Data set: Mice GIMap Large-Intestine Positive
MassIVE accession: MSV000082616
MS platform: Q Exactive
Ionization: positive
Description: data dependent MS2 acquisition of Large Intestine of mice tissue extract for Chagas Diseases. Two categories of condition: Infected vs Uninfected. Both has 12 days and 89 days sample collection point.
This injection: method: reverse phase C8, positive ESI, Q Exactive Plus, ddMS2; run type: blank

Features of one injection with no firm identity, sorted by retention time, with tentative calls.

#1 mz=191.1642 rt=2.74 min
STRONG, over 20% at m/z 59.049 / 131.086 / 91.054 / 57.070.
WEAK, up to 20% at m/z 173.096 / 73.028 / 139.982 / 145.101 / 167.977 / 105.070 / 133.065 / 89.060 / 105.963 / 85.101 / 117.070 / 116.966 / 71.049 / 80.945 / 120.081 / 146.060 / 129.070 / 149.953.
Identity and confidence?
Ion formula probably C10H23O3+. The call may need more than this one scan.

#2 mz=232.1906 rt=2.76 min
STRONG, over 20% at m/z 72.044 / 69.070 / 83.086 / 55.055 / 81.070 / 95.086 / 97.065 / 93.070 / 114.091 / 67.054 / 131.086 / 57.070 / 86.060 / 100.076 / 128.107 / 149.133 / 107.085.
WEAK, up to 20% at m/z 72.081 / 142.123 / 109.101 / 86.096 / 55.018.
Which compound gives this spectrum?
Ion C12H26NO3+, likely [M+H]+ of C12H25NO3; structure open. Confidence 0.80.
Peak formulas, by exact mass: 149.133 = C11H17+ (CH9NO3 lost); 142.123 = C8H16NO+ (C4H10O2 lost); 128.107 = C7H14NO+; 114.091 = C6H12NO+; 109.101 = C8H13+; 107.085 = C8H11+; 100.076 = C5H10NO+; 97.065 = C6H9O+; 95.086 = C7H11+; 93.070 = C7H9+; 86.096 = C5H12N+; 86.060 = C4H8NO+; 83.086 = C6H11+; 81.070 = C6H9+; 72.081 = C4H10N+; 72.044 = C3H6NO+; 69.070 = C5H9+; 67.054 = C5H7+; 57.070 = C4H9+; 55.055 = C4H7+; 55.018 = C3H3O+

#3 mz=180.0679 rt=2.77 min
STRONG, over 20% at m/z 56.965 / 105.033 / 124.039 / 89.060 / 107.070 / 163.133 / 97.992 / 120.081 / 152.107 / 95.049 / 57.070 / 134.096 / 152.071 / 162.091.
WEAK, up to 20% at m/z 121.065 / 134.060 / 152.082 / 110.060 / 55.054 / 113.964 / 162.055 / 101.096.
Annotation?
Fragments with one fitting formula: 107.070 C4H11O3+, 101.096 C6H13O+, 89.060 C4H9O2+, 57.070 C4H9+, 55.054 C4H7+. Often a marker: 89.060 (polyethylene glycol unit); isomers are possible. No confident formula. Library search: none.

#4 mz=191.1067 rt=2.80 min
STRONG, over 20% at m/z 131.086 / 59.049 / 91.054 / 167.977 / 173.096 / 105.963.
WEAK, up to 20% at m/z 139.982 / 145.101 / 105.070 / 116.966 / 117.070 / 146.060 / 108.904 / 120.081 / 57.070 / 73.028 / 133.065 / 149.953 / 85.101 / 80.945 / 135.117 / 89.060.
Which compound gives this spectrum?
Losses from the precursor: H2O to 173.096, CH2O2 to 145.101, C2H4O2 to 131.086. Ranked ion formulas (unconfirmed): C12H15O2+, score 0.88. If C12H15O2+: main product ions: 173.096 C12H13O+, 145.101 C11H13+, 135.117 C10H15+, 133.065 C9H9O+, 131.086 C10H11+, 117.070 C9H9+, 105.070 C8H9+, 91.054 C7H7+, 73.028 C3H5O2+, 59.049 C3H7O+, 57.070 C4H9+. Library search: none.

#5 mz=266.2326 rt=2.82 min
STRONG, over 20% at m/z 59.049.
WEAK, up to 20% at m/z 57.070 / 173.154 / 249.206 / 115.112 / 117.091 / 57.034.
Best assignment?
Tentatively Tri(propylene glycol) butyl ether, CCCCOCC(C)OCC(C)OCC(C)O or a related isomer (C13H28O4, [M+NH4]+). Class: Organooxygen compounds. Confidence 0.56.
Possible structures for C13H28O4 [M+NH4]+ (probability): Tri(propylene glycol) butyl ether, CCCCOCC(C)OCC(C)OCC(C)O: 0.37; 3-[3-(3-butoxypropoxy)propoxy]propan-1-ol, CCCCOCCCOCCCOCCCO: 0.14; other: 0.49
Peak formulas, by exact mass: 249.206 = C13H29O4+ (NH3 lost); 173.154 = C10H21O2+ (C3H11NO2 lost); 117.091 = C6H13O2+; 115.112 = C7H15O+; 59.049 = C3H7O+; 57.070 = C4H9+

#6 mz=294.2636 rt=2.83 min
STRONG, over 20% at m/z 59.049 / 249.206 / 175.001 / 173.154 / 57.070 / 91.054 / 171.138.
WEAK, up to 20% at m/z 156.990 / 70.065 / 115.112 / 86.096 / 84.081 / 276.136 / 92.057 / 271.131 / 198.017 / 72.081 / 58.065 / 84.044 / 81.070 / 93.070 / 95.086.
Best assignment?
Ion C15H36NO4+, likely [M+NH4]+ of C15H32O4; structure open. Class: Organooxygen compounds. Confidence 0.84.
Possible structures for C15H32O4 [M+NH4]+ (probability): 1-[2-[2-(2-ethoxypropoxy)propoxy]propoxy]butane, CCCCOCC(C)OCC(C)OCC(C)OCC: 0.18; other: 0.82
Peak formulas, by exact mass: 249.206 = C13H29O4+ (C2H7N lost); 115.112 = C7H15O+; 91.054 = C7H7+; 81.070 = C6H9+; 59.049 = C3H7O+; 57.070 = C4H9+

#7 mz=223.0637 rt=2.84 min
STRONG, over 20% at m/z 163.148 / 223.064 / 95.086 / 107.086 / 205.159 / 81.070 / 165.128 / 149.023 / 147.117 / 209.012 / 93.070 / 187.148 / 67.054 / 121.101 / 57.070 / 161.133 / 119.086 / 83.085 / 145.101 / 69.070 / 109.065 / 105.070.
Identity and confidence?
Fragments with one fitting formula: 119.086 C9H11+, 109.065 C7H9O+, 107.086 C8H11+, 105.070 C8H9+, 95.086 C7H11+, 93.070 C7H9+, 83.085 C6H11+, 81.070 C6H9+, 69.070 C5H9+, 67.054 C5H7+, 57.070 C4H9+. No confident formula. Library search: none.

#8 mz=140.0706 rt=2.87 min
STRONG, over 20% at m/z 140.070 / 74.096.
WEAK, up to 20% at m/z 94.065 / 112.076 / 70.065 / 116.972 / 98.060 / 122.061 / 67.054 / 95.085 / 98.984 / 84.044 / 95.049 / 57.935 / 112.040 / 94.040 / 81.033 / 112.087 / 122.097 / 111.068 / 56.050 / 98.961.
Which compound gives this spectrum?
Composition C7H10NO2+; not identified further. This scan alone may not settle the call. Confidence 0.98.
Peak formulas, by exact mass: 140.070 = C7H10NO2+ precursor; 122.061 = C7H8NO+ (H2O lost); 112.076 = C6H10NO+ (CO lost); 112.040 = C5H6NO2+ (C2H4 lost); 98.060 = C5H8NO+ (C2H2O lost); 95.049 = C6H7O+ (CH3NO lost); 94.065 = C6H8N+ (CH2O2 lost); 84.044 = C4H6NO+ (C3H4O lost); 81.033 = C5H5O+ (C2H5NO lost); 70.065 = C4H8N+ (C3H2O2 lost); 67.054 = C5H7+ (C2H3NO2 lost); 56.050 = C3H6N+ (C4H4O2 lost)

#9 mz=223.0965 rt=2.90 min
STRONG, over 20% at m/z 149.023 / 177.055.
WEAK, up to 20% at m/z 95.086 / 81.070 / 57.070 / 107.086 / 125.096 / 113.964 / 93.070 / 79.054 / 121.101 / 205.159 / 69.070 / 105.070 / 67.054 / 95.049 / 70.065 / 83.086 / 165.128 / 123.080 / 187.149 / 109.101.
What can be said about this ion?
Likely Diethyl phthalate, CCOC(=O)c1ccccc1C(=O)OCC (C12H14O4, [M+H]+). Confidence 0.79.
Possible structures for C12H14O4 [M+H]+ (probability): Diethyl phthalate, CCOC(=O)c1ccccc1C(=O)OCC: 0.79; Monobutyl phthalate, CCCCOC(=O)c1ccccc1C(=O)O: 0.05; 2,2-diethoxy-1-benzofuran-3-one, CCOC1(OCC)Oc2ccccc2C1=O: 0.04; 3,3-diethoxy-2-benzofuran-1-one, CCOC1(OCC)OC(=O)c2ccccc21: 0.03; other: 0.09
Peak formulas, by exact mass: 177.055 = C10H9O3+ (C2H6O lost); 149.023 = C8H5O3+ (C4H10O lost); 125.096 = C8H13O+ (C4H2O3 lost); 121.101 = C9H13+; 107.086 = C8H11+; 105.070 = C8H9+; 95.086 = C7H11+; 95.049 = C6H7O+; 93.070 = C7H9+; 81.070 = C6H9+; 79.054 = C6H7+; 69.070 = C5H9+; 67.054 = C5H7+; 57.070 = C4H9+

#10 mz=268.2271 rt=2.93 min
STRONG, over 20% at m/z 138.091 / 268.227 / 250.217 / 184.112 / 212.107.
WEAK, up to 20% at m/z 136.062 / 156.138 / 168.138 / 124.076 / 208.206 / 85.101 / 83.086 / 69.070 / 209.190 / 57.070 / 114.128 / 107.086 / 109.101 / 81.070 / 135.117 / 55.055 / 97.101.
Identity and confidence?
Ion formula probably C16H30NO2+. Confidence 0.82.
Peak formulas, by exact mass: 268.227 = C16H30NO2+ precursor; 250.217 = C16H28NO+ (H2O lost); 209.190 = C14H25O+ (C2H5NO lost); 208.206 = C14H26N+ (C2H4O2 lost); 168.138 = C10H18NO+; 156.138 = C9H18NO+; 138.091 = C8H12NO+; 135.117 = C10H15+; 124.076 = C7H10NO+; 114.128 = C7H16N+; 109.101 = C8H13+; 107.086 = C8H11+; 97.101 = C7H13+; 85.101 = C6H13+; 83.086 = C6H11+; 81.070 = C6H9+; 69.070 = C5H9+; 57.070 = C4H9+; 55.055 = C4H7+

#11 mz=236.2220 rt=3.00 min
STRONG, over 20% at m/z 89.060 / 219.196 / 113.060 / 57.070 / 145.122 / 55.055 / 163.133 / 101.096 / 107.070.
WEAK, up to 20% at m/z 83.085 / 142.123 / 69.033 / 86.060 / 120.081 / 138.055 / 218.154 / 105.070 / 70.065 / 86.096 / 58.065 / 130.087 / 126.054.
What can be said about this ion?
Likely 1-[2-(2-butoxyethoxy)ethoxy]butane, CCCCOCCOCCOCCCC (C12H26O3, [M+NH4]+). Class: Organooxygen compounds. Confidence 0.73.
Possible structures for C12H26O3 [M+NH4]+ (probability): 1-[2-(2-butoxyethoxy)ethoxy]butane, CCCCOCCOCCOCCCC: 0.73; other: 0.27
Peak formulas, by exact mass: 219.196 = C12H27O3+ (NH3 lost); 163.133 = C8H19O3+ (*OCCOCCOCCCC); 107.070 = C4H11O3+; 101.096 = C6H13O+ (*CCOCCCC); 83.085 = C6H11+; 69.033 = C4H5O+; 57.070 = C4H9+ (*CCCC); 55.055 = C4H7+

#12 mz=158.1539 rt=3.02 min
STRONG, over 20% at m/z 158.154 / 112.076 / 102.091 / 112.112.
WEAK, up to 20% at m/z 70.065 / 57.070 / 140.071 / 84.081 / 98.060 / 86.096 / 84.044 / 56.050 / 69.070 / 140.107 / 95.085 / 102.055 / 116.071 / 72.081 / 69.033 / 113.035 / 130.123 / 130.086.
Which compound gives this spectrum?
Ion C9H20NO+, likely [M+H]+ of C9H19NO; structure open. Confidence 0.96.
Possible structures for C9H19NO [M+H]+ (probability): N,N-dibutylformamide, CCCCN(C=O)CCCC: 0.12; N-(2-methylpropyl)pentanamide, CCCCC(=O)NCC(C)C: 0.04; other: 0.84
Peak formulas, by exact mass: 158.154 = C9H20NO+ precursor; 130.123 = C7H16NO+ (C2H4 lost); 112.112 = C7H14N+ (C2H6O lost); 102.091 = C5H12NO+ (C4H8 lost); 95.085 = C7H11+ (C2H9NO lost); 86.096 = C5H12N+ (C4H8O lost); 84.081 = C5H10N+ (C4H10O lost); 72.081 = C4H10N+ (C5H10O lost); 70.065 = C4H8N+ (C5H12O lost); 69.070 = C5H9+ (C4H11NO lost); 69.033 = C4H5O+ (C5H15N lost); 57.070 = C4H9+; 56.050 = C3H6N+

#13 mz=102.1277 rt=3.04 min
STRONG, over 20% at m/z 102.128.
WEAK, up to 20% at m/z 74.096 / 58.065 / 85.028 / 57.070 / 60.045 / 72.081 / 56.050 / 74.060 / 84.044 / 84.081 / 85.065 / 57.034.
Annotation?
Likely Triethylamine, CCN(CC)CC (C6H15N, [M+H]+). Class: Organonitrogen compounds. Confidence 0.74.
Possible structures for C6H15N [M+H]+ (probability): Triethylamine, CCN(CC)CC: 0.74; other: 0.26
Peak formulas, by exact mass: 102.128 = C6H16N+ precursor; 74.096 = C4H12N+ (C2H4 lost); 72.081 = C4H10N+ (C2H6 lost); 58.065 = C3H8N+ (C3H8 lost); 57.070 = C4H9+ (C2H7N lost)

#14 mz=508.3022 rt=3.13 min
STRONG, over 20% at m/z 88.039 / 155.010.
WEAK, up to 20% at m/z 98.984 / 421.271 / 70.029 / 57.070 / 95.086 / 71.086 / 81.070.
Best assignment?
Ion formula probably C24H47NO8P+. Class: Glycerophospholipids. Confidence 0.81.
Peak formulas, by exact mass: 421.271 = C21H42O6P+ (C3H5NO2 lost); 155.010 = C3H8O5P+; 98.984 = H4O4P+; 88.039 = C3H6NO2+; 70.029 = C3H4NO+; 57.070 = C4H9+

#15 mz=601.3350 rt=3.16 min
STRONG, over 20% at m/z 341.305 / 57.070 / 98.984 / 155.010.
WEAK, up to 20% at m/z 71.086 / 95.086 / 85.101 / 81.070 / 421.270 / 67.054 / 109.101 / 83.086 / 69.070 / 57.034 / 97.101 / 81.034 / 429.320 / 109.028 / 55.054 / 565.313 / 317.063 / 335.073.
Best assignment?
Likely the lipid LPI 18:0 (C27H53O12P, [M+H]+). Confidence 0.77.
Peak formulas, by exact mass: 421.270 = C21H42O6P+; 341.305 = C21H41O3+; 155.010 = C3H8O5P+; 109.101 = C8H13+; 98.984 = H4O4P+; 97.101 = C7H13+; 95.086 = C7H11+; 85.101 = C6H13+; 83.086 = C6H11+; 81.070 = C6H9+; 71.086 = C5H11+; 69.070 = C5H9+; 67.054 = C5H7+; 57.070 = C4H9+; 57.034 = C3H5O+
